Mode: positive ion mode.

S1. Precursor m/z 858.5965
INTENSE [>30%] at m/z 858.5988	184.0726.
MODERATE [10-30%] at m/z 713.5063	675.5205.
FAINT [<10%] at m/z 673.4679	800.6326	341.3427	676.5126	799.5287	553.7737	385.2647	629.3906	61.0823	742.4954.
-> Best ion formula, uncertain: C50H85NO8P+. (p = 0.53). It comes off at 3.5 min.
Peaks:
m/z 184.0726 C5H15NO4P+
m/z 341.3427 C22H45O2+
m/z 799.5287 C47H76O8P+ (C3H9N lost)
m/z 858.5988 C50H85NO8P+ (precursor)

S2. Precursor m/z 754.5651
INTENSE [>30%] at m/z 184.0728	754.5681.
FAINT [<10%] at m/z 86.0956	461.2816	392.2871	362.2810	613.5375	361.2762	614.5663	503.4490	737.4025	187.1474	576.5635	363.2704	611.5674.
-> Best ion formula, uncertain: C43H79NO7P+. The selected precursor is its M+2 isotope peak. (p = 0.81). It comes off at 3.7 min.

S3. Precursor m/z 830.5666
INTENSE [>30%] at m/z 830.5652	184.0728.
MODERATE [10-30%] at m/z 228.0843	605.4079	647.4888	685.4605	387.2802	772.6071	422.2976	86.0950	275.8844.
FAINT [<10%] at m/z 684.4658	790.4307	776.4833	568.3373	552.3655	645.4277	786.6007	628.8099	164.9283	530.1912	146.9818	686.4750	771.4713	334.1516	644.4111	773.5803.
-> Best ion formula, uncertain: C48H81NO8P+. Class: Glycerophospholipids. (p = 0.75). It comes off at 3.8 min.
Peaks:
m/z 184.0728 C5H15NO4P+
m/z 568.3373 C30H51NO7P+
m/z 645.4277 C38H62O6P+ (C10H19NO2 lost)
m/z 684.4658 C45H65O3P+•
m/z 685.4605 C41H66O6P+ (C7H15NO2 lost)
m/z 686.4750 C37H69NO8P+ (C11H12 lost)
m/z 830.5652 C48H81NO8P+ (precursor)

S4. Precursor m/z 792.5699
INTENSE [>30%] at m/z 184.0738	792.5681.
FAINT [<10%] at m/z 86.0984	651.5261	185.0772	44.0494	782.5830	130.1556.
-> Ion C42H83NO10P+, likely [M+H]+ of C42H82NO10P; structure open. Class: Glycerophospholipids. A better scan would help confirm this. (p = 0.74). It comes off at 3.8 min.
Peaks:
m/z 184.0738 C5H15NO4P+
m/z 792.5681 C42H83NO10P+ (precursor)

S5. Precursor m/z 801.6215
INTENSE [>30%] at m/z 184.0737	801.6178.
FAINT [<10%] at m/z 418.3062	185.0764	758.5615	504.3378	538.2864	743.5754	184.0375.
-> Best ion formula, uncertain: C45H87NO8P+. It comes off at 3.8 min.

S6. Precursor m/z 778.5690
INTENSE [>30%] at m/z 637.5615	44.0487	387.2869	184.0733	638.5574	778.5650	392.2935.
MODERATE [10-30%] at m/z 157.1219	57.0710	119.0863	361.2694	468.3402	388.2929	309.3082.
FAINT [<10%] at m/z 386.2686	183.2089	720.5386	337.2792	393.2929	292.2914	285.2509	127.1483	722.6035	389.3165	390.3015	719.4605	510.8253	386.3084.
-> By mass alone: 119.0863 C9H11+, 57.0710 C4H9+, 44.0487 C2H6N+. It comes off at 3.9 min.

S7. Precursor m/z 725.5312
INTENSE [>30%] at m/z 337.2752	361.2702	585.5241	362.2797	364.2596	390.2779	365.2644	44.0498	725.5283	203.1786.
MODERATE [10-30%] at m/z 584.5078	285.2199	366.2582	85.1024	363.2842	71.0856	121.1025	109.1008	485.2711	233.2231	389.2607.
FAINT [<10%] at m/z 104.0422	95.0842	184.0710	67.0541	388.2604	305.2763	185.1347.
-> Ion formula C41H75NO7P+; adduct and structure open. Class: Glycerophospholipids. The selected precursor is its M+1 isotope peak. (p = 0.93). It comes off at 4.0 min.

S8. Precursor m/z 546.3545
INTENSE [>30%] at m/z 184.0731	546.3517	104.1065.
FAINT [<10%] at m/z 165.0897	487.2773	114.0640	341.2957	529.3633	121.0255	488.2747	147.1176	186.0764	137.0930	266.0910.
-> Ion C28H53NO7P+, likely [M+H]+ of C28H52NO7P; structure open. Class: Glycerophospholipids. (p = 0.95). It comes off at 4.2 min.
Peaks:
m/z 104.1065 C5H14NO+
m/z 165.0897 C10H13O2+
m/z 184.0731 C5H15NO4P+
m/z 546.3517 C28H53NO7P+ (precursor)

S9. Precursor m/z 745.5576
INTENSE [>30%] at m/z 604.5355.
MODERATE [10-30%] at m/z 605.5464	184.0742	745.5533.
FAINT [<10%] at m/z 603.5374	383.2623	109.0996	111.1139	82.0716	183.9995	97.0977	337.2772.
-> Best ion formula, uncertain: C41H79NO8P+. The selected precursor is its M+1 isotope peak. (p = 0.58). It comes off at 4.4 min.

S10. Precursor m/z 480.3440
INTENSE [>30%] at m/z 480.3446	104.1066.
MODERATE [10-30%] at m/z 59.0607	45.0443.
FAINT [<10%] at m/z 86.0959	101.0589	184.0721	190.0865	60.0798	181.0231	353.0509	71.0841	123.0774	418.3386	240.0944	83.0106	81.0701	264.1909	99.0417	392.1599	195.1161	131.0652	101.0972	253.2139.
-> Likely the lipid LPC O-16:1 (C24H50NO6P, [M+H]+). (p = 0.83). It comes off at 4.4 min.
Peaks:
m/z 60.0798 C3H10N+
m/z 81.0701 C6H9+
m/z 86.0959 C5H12N+
m/z 101.0589 C5H9O2+
m/z 104.1066 C5H14NO+
m/z 184.0721 C5H15NO4P+
m/z 190.0865 C11H12NO2+
m/z 480.3446 C24H51NO6P+ (precursor)

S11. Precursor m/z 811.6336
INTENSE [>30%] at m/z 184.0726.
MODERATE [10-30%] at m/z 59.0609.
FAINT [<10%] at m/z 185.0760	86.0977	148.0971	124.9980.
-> By mass alone: 148.0971 C6H14NO3+, 59.0609 C2H7N2+. It comes off at 4.5 min.

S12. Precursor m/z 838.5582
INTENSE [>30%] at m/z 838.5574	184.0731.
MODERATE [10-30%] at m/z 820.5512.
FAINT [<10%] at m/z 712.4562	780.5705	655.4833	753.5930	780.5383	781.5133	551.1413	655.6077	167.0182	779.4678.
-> Ion C46H81NO10P+, likely [M+H]+ of C46H80NO10P; structure open. Class: Glycerophospholipids. (p = 0.75). It comes off at 4.5 min.
Peaks:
m/z 184.0731 C5H15NO4P+
m/z 655.4833 C41H68O4P+ (C5H13NO6 lost)
m/z 712.4562 C38H67NO9P+ (C8H14O lost)
m/z 820.5512 C46H79NO9P+ (H2O lost)
m/z 838.5574 C46H81NO10P+ (precursor)

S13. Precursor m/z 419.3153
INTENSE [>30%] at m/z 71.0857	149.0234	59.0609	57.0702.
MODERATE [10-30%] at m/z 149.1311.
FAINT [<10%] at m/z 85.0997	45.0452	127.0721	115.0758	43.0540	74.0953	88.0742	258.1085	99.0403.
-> Ion C26H43O4+, likely [M+H]+ of C26H42O4; structure open. Class: Benzene and substituted derivatives. (p = 0.93). It comes off at 4.5 min.
Possible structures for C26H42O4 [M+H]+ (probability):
Diisononyl phthalate, CC(C)CCCCCCOC(=O)c1ccccc1C(=O)OCCCCCCC(C)C (0.30)
Bis(3,5,5-trimethylhexyl) phthalate, CC(CCOC(=O)c1ccccc1C(=O)OCCC(C)CC(C)(C)C)CC(C)(C)C (0.05)
bis(2,4-dimethylheptyl) benzene-1,2-dicarboxylate, CCCC(C)CC(C)COC(=O)c1ccccc1C(=O)OCC(C)CC(C)CCC (0.03)
something else (0.62)
Peaks:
m/z 57.0702 C4H9+
m/z 71.0857 C5H11+
m/z 115.0758 C6H11O2+
m/z 149.0234 C8H5O3+
m/z 149.1311 C11H17+

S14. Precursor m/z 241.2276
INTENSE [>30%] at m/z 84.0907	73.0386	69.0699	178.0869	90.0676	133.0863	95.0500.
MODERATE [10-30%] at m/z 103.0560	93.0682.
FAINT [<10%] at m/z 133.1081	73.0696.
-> By mass alone: 73.0386 C2H5N2O+, 69.0699 C5H9+. It comes off at 4.6 min.

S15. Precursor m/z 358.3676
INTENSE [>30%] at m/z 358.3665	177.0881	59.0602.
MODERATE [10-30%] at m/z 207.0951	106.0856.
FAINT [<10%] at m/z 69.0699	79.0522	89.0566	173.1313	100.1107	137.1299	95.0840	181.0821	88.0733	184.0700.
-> By mass alone: 106.0856 C4H12NO2+, 100.1107 C6H14N+, 69.0699 C5H9+, 59.0602 C2H7N2+. It comes off at 4.6 min.

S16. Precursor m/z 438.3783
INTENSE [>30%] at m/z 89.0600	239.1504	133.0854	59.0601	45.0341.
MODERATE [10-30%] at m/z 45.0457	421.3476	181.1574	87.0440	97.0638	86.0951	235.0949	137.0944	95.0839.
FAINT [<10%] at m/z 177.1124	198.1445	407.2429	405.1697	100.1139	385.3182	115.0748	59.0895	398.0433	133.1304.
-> Ion C23H52NO6+, likely [M+NH4]+ of C23H48O6; structure open. (p = 0.79). It comes off at 4.7 min.
Possible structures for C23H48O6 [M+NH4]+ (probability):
2-[2-[2-[2-(2-tridecoxyethoxy)ethoxy]ethoxy]ethoxy]ethanol, CCCCCCCCCCCCCOCCOCCOCCOCCOCCO (0.45)
something else (0.55)
Peaks:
m/z 45.0341 C2H5O+
m/z 87.0440 C4H7O2+
m/z 97.0638 C6H9O+
m/z 181.1574 C12H21O+
m/z 239.1504 C10H23O6+ (C13H29N lost)

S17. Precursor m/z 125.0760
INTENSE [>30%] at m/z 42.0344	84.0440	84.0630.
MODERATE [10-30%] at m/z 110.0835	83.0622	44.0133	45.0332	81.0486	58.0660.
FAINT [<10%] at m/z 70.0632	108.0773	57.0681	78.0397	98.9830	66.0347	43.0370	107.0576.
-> Unknown. It comes off at 5.0 min.

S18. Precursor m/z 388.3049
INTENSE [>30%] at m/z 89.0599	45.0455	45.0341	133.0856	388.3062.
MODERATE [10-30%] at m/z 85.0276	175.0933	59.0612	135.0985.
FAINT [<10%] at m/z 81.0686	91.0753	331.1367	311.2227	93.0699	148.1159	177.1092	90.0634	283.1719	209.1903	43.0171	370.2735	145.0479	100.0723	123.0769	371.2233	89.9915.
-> Best ion formula, uncertain: C21H42NO5+. (p = 0.60). It comes off at 5.0 min.
Peaks:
m/z 45.0341 C2H5O+
m/z 81.0686 C6H9+
m/z 85.0276 C4H5O2+
m/z 91.0753 C4H11O2+
m/z 93.0699 C7H9+
m/z 209.1903 C14H25O+ (C7H17NO4 lost)
m/z 311.2227 C18H31O4+ (C3H11NO lost)
m/z 388.3062 C21H42NO5+ (precursor)

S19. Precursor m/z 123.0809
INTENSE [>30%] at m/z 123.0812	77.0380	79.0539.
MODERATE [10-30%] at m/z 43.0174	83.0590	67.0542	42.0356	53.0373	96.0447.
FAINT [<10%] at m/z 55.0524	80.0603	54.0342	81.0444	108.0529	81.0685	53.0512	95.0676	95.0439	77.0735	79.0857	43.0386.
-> Ion C8H11O+, likely [M+H]+ of C8H10O; structure open. (p = 0.89). It comes off at 5.0 min.
Possible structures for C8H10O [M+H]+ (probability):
2,5-dimethylphenol, Cc1ccc(C)c(O)c1 (0.16)
3,4-Xylenol, Cc1ccc(O)cc1C (0.06)
2,3-dimethylphenol, Cc1cccc(O)c1C (0.03)
something else (0.75)
Peaks:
m/z 43.0174 C2H3O+ (C6H8 lost)
m/z 67.0542 C5H7+ (C3H4O lost)
m/z 77.0380 C6H5+ (C2H6O lost)
m/z 79.0539 C6H7+ (C2H4O lost)
m/z 123.0812 C8H11O+ (precursor)

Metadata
Species: Homo sapiens
Instrument: 6545 Q-TOF LC/MS
Run details: dose: 2 uL injection
Project: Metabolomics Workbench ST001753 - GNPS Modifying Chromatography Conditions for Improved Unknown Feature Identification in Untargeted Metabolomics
Tags: GNPS
Accession: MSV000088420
